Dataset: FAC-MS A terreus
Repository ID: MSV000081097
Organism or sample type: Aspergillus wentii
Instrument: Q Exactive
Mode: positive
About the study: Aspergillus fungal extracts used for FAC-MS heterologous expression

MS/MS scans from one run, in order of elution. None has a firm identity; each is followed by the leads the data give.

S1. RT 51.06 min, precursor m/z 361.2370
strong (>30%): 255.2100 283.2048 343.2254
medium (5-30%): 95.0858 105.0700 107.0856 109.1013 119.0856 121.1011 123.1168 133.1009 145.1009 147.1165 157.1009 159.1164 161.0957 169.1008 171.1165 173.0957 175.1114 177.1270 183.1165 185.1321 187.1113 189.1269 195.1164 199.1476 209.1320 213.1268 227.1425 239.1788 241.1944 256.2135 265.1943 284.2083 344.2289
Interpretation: Low-mass fragments fit 171.1165 C13H15+, 169.1008 C13H13+, 159.1164 C12H15+, 157.1009 C12H13+, 147.1165 C11H15+, 145.1009 C11H13+, 133.1009 C10H13+, 123.1168 C9H15+, 121.1011 C9H13+, 119.0856 C9H11+, 109.1013 C8H13+, 107.0856 C8H11+, 105.0700 C8H9+, 95.0858 C7H11+.

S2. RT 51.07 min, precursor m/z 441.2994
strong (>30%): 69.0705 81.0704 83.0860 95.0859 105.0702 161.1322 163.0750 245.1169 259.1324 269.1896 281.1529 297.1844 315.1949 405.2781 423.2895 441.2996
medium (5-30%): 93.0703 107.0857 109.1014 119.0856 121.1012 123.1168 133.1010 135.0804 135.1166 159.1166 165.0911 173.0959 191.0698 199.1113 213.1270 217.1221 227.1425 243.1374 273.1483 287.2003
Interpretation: Low-mass fragments fit 165.0911 C10H13O2+, 161.1322 C12H17+, 159.1166 C12H15+, 135.1166 C10H15+, 135.0804 C9H11O+, 133.1010 C10H13+, 123.1168 C9H15+, 121.1012 C9H13+, 119.0856 C9H11+, 109.1014 C8H13+, 107.0857 C8H11+, 105.0702 C8H9+, 95.0859 C7H11+, 93.0703 C7H9+.

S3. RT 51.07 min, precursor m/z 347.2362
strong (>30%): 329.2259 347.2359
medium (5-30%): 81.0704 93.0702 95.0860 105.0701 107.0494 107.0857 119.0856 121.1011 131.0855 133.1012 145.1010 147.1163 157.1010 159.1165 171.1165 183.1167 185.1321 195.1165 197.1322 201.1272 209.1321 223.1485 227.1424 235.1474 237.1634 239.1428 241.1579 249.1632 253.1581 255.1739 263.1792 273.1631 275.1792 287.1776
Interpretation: Low-mass fragments fit 171.1165 C13H15+, 159.1165 C12H15+, 157.1010 C12H13+, 147.1163 C11H15+, 145.1010 C11H13+, 133.1012 C10H13+, 131.0855 C10H11+, 121.1011 C9H13+, 119.0856 C9H11+, 107.0857 C8H11+, 107.0494 C7H7O+, 105.0701 C8H9+, 93.0702 C7H9+.

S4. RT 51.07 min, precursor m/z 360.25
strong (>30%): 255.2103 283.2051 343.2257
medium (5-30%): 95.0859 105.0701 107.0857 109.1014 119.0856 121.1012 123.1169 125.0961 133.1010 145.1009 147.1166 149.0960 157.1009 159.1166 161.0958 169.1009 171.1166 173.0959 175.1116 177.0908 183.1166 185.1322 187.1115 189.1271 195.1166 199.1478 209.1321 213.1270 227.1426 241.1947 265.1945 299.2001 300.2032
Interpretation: Low-mass fragments fit 159.1166 C12H15+, 157.1009 C12H13+, 149.0960 C10H13O+, 147.1166 C11H15+, 145.1009 C11H13+, 133.1010 C10H13+, 125.0961 C8H13O+, 123.1169 C9H15+, 121.1012 C9H13+, 119.0856 C9H11+, 109.1014 C8H13+, 107.0857 C8H11+, 105.0701 C8H9+, 95.0859 C7H11+.

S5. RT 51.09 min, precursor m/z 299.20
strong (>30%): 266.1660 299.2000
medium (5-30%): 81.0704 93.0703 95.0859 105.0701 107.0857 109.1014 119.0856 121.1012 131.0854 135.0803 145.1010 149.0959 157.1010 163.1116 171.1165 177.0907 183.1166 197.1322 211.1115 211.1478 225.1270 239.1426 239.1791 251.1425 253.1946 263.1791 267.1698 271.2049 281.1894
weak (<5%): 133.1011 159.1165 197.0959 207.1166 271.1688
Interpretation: Low-mass fragments fit 171.1165 C13H15+, 163.1116 C11H15O+, 159.1165 C12H15+, 157.1010 C12H13+, 149.0959 C10H13O+, 145.1010 C11H13+, 135.0803 C9H11O+, 133.1011 C10H13+, 131.0854 C10H11+, 121.1012 C9H13+, 119.0856 C9H11+, 109.1014 C8H13+, 107.0857 C8H11+, 105.0701 C8H9+, 95.0859 C7H11+.

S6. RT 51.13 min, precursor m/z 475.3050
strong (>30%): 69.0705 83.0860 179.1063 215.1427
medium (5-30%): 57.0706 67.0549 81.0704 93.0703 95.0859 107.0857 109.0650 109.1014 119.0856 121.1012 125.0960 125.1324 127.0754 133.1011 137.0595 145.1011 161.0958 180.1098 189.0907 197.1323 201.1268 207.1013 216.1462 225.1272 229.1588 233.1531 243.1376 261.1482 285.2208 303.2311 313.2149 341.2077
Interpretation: Low-mass fragments fit 145.1011 C11H13+, 137.0595 C8H9O2+, 133.1011 C10H13+, 127.0754 C7H11O2+, 125.1324 C9H17+, 125.0960 C8H13O+, 121.1012 C9H13+, 119.0856 C9H11+, 109.1014 C8H13+, 109.0650 C7H9O+, 107.0857 C8H11+, 95.0859 C7H11+.

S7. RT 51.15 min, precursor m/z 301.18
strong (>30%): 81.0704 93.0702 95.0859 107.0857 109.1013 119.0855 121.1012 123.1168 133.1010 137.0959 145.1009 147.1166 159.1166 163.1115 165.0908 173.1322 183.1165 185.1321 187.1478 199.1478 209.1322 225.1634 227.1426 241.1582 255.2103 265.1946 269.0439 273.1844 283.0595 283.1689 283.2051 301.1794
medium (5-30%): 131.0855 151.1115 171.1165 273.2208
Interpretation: Low-mass fragments fit 173.1322 C13H17+, 171.1165 C13H15+, 165.0908 C10H13O2+, 163.1115 C11H15O+, 159.1166 C12H15+, 151.1115 C10H15O+, 147.1166 C11H15+, 145.1009 C11H13+, 137.0959 C9H13O+, 133.1010 C10H13+, 131.0855 C10H11+, 123.1168 C9H15+, 121.1012 C9H13+, 119.0855 C9H11+, 109.1013 C8H13+, 107.0857 C8H11+, 95.0859 C7H11+, 93.0702 C7H9+.

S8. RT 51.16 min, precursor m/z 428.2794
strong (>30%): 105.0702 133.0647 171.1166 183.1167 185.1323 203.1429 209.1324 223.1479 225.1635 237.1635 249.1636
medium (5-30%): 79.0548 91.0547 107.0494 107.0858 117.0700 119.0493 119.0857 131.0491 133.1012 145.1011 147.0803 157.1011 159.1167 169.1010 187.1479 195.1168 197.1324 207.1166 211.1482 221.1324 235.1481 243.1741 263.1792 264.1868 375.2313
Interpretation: Low-mass fragments fit 171.1166 C13H15+, 169.1010 C13H13+, 159.1167 C12H15+, 157.1011 C12H13+, 145.1011 C11H13+, 133.1012 C10H13+, 119.0857 C9H11+, 117.0700 C9H9+, 107.0858 C8H11+, 107.0494 C7H7O+, 105.0702 C8H9+.

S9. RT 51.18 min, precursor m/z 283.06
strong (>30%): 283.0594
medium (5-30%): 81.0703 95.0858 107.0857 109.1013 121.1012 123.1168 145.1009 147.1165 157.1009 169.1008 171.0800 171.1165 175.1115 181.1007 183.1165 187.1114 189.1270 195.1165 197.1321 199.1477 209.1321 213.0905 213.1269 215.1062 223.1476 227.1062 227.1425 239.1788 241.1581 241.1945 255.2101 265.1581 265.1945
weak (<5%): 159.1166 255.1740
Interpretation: Low-mass fragments fit 95.0858 C7H11+.

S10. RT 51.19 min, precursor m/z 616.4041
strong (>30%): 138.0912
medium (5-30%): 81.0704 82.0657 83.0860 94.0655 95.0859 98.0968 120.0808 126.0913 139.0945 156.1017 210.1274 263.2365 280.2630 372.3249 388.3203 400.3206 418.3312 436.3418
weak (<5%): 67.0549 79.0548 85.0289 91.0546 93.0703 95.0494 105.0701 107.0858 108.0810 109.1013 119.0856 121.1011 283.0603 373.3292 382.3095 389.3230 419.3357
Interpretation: Low-mass fragments fit 156.1017 C8H14NO2+, 138.0912 C8H12NO+, 126.0913 C7H12NO+, 120.0808 C8H10N+, 98.0968 C6H12N+, 95.0859 C7H11+, 94.0655 C6H8N+.

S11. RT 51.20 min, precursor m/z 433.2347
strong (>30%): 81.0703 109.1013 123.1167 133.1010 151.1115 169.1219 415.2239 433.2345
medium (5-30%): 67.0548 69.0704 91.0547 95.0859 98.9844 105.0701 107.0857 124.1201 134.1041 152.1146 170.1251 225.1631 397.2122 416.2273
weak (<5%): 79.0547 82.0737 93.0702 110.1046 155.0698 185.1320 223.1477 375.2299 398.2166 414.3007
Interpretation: Low-mass fragments fit 169.1219 C10H17O2+, 151.1115 C10H15O+, 133.1010 C10H13+, 123.1167 C9H15+, 109.1013 C8H13+, 107.0857 C8H11+, 105.0701 C8H9+, 95.0859 C7H11+.

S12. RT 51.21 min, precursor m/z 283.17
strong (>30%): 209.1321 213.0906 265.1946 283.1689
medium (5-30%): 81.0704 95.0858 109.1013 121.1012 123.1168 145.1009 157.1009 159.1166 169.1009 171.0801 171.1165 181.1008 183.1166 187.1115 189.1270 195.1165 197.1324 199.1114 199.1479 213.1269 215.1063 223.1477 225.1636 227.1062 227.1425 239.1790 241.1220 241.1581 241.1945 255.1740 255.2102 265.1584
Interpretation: Low-mass fragments fit 171.1165 C13H15+, 169.1009 C13H13+, 159.1166 C12H15+, 157.1009 C12H13+, 145.1009 C11H13+, 123.1168 C9H15+, 121.1012 C9H13+, 109.1013 C8H13+, 95.0858 C7H11+.

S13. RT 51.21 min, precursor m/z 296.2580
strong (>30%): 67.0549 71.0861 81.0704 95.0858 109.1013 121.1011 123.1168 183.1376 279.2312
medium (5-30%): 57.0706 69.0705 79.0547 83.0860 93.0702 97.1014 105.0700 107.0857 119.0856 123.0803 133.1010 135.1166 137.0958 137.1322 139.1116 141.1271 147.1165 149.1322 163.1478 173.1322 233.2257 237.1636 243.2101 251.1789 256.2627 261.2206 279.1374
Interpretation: Low-mass fragments fit 163.1478 C12H19+, 149.1322 C11H17+, 141.1271 C9H17O+, 139.1116 C9H15O+, 137.1322 C10H17+, 137.0958 C9H13O+, 135.1166 C10H15+, 123.1168 C9H15+, 123.0803 C8H11O+, 121.1011 C9H13+, 109.1013 C8H13+, 107.0857 C8H11+, 97.1014 C7H13+, 95.0858 C7H11+, 93.0702 C7H9+.

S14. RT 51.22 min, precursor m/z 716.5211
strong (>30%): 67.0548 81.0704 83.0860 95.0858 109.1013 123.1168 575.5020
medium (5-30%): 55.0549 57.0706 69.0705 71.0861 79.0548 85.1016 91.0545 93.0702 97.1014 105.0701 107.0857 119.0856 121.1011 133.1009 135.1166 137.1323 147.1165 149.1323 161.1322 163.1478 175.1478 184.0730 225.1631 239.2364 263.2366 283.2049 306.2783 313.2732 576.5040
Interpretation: Low-mass fragments fit 163.1478 C12H19+, 161.1322 C12H17+, 149.1323 C11H17+, 147.1165 C11H15+, 137.1323 C10H17+, 135.1166 C10H15+, 133.1009 C10H13+, 123.1168 C9H15+, 121.1011 C9H13+, 119.0856 C9H11+, 109.1013 C8H13+, 107.0857 C8H11+, 105.0701 C8H9+, 97.1014 C7H13+, 95.0858 C7H11+, 93.0702 C7H9+, 91.0545 C7H7+.

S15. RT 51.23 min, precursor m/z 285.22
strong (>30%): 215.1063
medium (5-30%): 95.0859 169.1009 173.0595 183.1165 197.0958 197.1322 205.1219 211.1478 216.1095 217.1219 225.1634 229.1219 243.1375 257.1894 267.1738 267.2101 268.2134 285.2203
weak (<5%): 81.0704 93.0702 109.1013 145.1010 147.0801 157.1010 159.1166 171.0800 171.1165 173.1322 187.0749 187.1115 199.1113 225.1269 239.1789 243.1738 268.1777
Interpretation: Low-mass fragments fit 169.1009 C13H13+, 95.0859 C7H11+.
